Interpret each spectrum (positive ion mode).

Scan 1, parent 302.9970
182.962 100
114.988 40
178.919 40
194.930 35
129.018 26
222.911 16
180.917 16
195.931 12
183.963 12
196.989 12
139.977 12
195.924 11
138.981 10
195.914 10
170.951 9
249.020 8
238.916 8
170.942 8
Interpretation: Reads as inorganic or metal-containing ion. tR 21 s.

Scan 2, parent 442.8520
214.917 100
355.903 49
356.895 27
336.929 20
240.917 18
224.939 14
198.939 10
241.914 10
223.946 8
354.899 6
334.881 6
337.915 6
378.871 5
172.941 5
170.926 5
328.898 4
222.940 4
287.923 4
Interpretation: Reads as inorganic or metal-containing ion. tR 21 s.

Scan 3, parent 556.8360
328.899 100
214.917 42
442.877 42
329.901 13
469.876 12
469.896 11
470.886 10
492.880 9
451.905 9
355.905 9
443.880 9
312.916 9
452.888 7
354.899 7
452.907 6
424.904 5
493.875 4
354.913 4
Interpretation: Reads as inorganic or metal-containing ion. tR 22 s.

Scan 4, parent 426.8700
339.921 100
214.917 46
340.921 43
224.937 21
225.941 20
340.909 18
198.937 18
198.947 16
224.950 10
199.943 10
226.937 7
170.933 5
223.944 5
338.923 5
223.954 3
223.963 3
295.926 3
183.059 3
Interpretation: Reads as inorganic or metal-containing ion. tR 22 s.

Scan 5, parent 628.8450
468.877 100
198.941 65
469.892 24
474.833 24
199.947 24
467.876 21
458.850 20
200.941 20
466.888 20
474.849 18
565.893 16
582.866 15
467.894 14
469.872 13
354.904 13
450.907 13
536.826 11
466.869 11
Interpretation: Reads as inorganic or metal-containing ion. tR 22 s.

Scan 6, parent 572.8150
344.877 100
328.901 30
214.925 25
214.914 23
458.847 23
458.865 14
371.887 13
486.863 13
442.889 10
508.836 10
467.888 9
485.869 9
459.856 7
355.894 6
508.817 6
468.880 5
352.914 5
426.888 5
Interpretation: Reads as inorganic or metal-containing ion. tR 23 s.

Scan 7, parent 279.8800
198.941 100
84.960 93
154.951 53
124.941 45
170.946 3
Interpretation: Reads as inorganic or metal-containing ion. tR 23 s.

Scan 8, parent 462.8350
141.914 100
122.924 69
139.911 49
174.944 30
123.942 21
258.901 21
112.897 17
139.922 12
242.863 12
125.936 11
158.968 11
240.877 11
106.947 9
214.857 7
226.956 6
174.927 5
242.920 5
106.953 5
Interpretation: Reads as inorganic or metal-containing ion. tR 25 s.

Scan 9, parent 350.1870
100.114 100 C6H14N+
83.087 14 C6H11+
268.079 13
182.087 7
251.078 7
127.071 6
235.087 6 C15H11N2O+
116.091 5
89.085 5
152.053 5
250.067 4
204.065 4
332.174 4 C21H22N3O+
146.112 4
169.069 4
125.060 4
250.083 3
232.108 3
Interpretation: Tentative composition C21H24N3O2+. tR 171 s.

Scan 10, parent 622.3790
133.087 100 C6H13O3+
89.061 49 C4H9O2+
177.118 29
605.369 19
438.177 16
177.108 15
87.045 15 C4H7O2+
199.925 14
217.132 10
221.137 10 C10H21O5+
265.164 9 C12H25O6+
471.221 9
175.107 8
500.162 8
131.075 8
487.957 8
231.054 8
131.065 7
Interpretation: Tentative composition C30H56NO12+. tR 291 s.

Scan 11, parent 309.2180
112.113 100 C7H14N+
228.100 37
100.113 20 C6H14N+
111.045 16 C6H7O2+
228.110 13
210.084 6
113.116 5
210.152 5
291.221 4
198.149 4 C11H20NO2+
83.087 4
113.124 4
168.138 3
210.098 3
164.111 3
169.090 3
193.016 3
107.087 2
Interpretation: Tentative composition C17H29N2O3+. tR 293 s.

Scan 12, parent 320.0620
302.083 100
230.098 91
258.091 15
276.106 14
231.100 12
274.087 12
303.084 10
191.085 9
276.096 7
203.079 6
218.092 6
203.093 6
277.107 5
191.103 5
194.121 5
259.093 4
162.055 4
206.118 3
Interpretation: Reads as metal adduct ion. tR 405 s.

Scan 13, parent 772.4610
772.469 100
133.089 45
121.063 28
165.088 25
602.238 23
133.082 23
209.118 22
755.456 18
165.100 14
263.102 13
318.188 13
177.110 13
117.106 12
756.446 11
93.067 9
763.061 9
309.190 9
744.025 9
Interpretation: Tentative composition C36H70NO16+. A better scan would help confirm this. tR 407 s.

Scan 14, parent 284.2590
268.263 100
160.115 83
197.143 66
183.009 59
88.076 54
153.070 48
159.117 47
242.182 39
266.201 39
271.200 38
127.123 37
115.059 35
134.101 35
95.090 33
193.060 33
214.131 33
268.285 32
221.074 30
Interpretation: Tentative composition C17H34NO2+. tR 484 s.

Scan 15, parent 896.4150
345.156 100 C16H25O8+
431.189 89
155.074 64
603.264 51 C28H43O14+
449.205 45
413.184 44
327.149 40
241.113 34
517.227 31 C24H37O12+
259.117 31 C12H19O6+
363.168 29
155.066 26
586.257 25 C20H44NO18+
259.131 24 C16H19O3+
879.376 24
612.309 23 C23H50NO17+
621.265 21 C24H45O18+
241.098 18
Interpretation: Tentative composition C40H66NO21+. This ion alone may not settle the call. tR 509 s.

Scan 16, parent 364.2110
196.098 100 C10H14NO3+
114.018 13 C4H4NO3+
114.025 10
234.185 7 C15H24NO+
152.109 7
178.085 5 C10H12NO2+
197.107 4
213.131 3
195.143 3
109.109 3
264.160 3
109.100 3
262.182 2
263.171 2
283.115 2
210.144 2
259.141 2
Interpretation: Tentative composition C20H30NO5+. tR 531 s.

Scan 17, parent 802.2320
207.067 100
413.124 96 C22H21O8+
619.182 80 C33H31O12+
767.191 25 C41H35O15+
414.126 18
620.187 18
767.215 14
757.051 12
599.333 9
768.209 8
205.060 7
133.995 7
149.026 6
529.283 6
329.192 6 C24H25O+
297.039 5 C16H9O6+
149.013 5
562.143 5 C22H28NO16+
Interpretation: Tentative composition C41H40NO16+. Likely class: Carboxylic acids and derivatives. tR 549 s.

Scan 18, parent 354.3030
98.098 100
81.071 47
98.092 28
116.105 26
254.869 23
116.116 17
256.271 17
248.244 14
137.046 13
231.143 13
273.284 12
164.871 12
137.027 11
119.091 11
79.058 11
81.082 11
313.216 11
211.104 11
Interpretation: Tentative composition C21H40NO3+. A better scan would help confirm this. Some main peaks are unassigned, so the spectrum may be mixed. tR 567 s.

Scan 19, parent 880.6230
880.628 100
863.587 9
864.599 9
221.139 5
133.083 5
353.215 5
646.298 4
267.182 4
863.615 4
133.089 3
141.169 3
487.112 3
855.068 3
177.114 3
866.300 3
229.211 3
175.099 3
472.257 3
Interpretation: Composition C42H90NO17+; not identified further. A better scan would help confirm this. tR 581 s.

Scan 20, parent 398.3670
118.087 100 C5H12NO2+
72.081 36 C4H10N+
119.091 10
72.086 7
119.087 3
227.188 3
244.134 3
195.098 3
246.141 3
273.081 2
324.994 2
Interpretation: Tentative composition C24H48NO3+. tR 651 s.

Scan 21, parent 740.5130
740.521 100 C39H76NNaO8P+ (precursor)
164.009 40
697.477 30 C37H71NaO8P+
599.497 22
599.515 15
577.524 11 C37H69O4+
600.509 7
617.533 7
120.968 7 C2H2O4P+
658.950 6
698.463 5
338.277 4
460.268 4
551.466 4
698.505 4 C37H74NNaO7P+
244.171 4 C16H22NO+
648.284 4
680.492 4 C37H72NNaO6P+
Interpretation: Tentatively the lipid PE 34:1 (C39H76NO8P, [M+Na]+). tR 752 s.

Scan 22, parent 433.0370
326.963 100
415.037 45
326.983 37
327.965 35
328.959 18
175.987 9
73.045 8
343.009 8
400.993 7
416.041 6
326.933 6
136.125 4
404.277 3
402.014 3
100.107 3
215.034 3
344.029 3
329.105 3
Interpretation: Reads as inorganic or metal-containing ion. tR 878 s.

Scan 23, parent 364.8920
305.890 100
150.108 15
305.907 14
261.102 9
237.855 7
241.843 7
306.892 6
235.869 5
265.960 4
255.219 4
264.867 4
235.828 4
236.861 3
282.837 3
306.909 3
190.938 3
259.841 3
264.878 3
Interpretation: Reads as inorganic or metal-containing ion. tR 998 s.

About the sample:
Source given for the study: cover crops
Preparation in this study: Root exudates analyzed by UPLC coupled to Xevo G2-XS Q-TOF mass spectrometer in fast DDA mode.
Material: root exudate
Dataset: CoverCrop RootExudates LCMS/MS DDA
Keywords: cover crops
